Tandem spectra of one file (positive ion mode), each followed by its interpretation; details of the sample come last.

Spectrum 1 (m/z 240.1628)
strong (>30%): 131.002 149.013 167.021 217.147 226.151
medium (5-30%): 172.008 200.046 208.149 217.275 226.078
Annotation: No confident formula. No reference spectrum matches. Observed at 626 s.

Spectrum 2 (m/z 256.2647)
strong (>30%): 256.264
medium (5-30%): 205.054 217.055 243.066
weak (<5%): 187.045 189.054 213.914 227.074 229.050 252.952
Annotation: Ion formula probably C16H34NO+. A better scan would help confirm this. Observed at 628 s.

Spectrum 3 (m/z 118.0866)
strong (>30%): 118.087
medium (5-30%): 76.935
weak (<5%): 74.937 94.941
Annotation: Ion formula probably C5H12NO2+. Observed at 628 s.

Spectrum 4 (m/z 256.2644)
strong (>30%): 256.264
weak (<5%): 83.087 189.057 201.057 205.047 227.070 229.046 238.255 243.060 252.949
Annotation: Ion formula probably C16H34NO+. Observed at 629 s.

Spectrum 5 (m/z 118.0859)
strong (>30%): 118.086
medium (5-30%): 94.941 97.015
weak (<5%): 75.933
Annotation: Ion formula probably C5H12NO2+. Observed at 629 s.

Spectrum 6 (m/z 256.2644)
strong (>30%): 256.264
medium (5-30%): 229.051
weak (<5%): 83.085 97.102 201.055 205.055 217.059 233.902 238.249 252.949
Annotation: Ion formula probably C16H34NO+. A better scan would help confirm this. Observed at 631 s.

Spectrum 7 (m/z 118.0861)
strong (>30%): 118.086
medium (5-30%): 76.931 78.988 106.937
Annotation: Ion formula probably C5H12NO2+. Observed at 631 s.

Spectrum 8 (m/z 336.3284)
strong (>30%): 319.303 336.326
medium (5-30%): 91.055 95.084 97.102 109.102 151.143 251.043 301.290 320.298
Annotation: Ion formula probably C22H42NO+. A better scan would help confirm this. Observed at 640 s.

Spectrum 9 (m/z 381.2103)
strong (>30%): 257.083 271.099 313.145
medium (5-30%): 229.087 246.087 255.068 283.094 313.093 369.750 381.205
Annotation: Candidate ion formulas, none certain: C21H33O4S+, score 0.11. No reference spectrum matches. Observed at 640 s.

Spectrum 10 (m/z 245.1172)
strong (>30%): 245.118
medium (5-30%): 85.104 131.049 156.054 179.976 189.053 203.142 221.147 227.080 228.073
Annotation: Ion formula probably C15H17O3+. Observed at 641 s.

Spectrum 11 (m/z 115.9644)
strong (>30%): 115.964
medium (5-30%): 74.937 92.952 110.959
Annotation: Likely nickel adduct ion: NiC2H4NO+. (p = 0.61). Observed at 642 s.

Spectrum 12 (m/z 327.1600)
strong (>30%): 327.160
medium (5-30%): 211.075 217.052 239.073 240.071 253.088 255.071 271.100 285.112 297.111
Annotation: Ion formula probably C20H23O4+. A better scan would help confirm this. Observed at 645 s.

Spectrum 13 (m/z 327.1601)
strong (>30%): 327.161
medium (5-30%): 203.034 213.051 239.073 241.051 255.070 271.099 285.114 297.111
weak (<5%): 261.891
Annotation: Ion formula probably C20H23O4+. Observed at 646 s.

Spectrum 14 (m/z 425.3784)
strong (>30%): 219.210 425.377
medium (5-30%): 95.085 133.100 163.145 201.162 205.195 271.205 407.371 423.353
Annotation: Ion formula C30H49O+; adduct and structure open. Observed at 646 s.

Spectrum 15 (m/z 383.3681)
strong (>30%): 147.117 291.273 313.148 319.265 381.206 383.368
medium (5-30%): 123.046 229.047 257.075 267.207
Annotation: Ion formula probably C28H47+. A better scan would help confirm this. Some main peaks are unassigned, so the spectrum may be mixed. Observed at 647 s.

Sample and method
Source: Citrus sinensis
Instrument: maXis 4G
Preparation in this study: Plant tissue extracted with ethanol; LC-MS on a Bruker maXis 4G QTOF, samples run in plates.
Hlb disease rating: 1
Material: Roots
Strain: Hamlin
Genotype: rootstock: Swingle
Project: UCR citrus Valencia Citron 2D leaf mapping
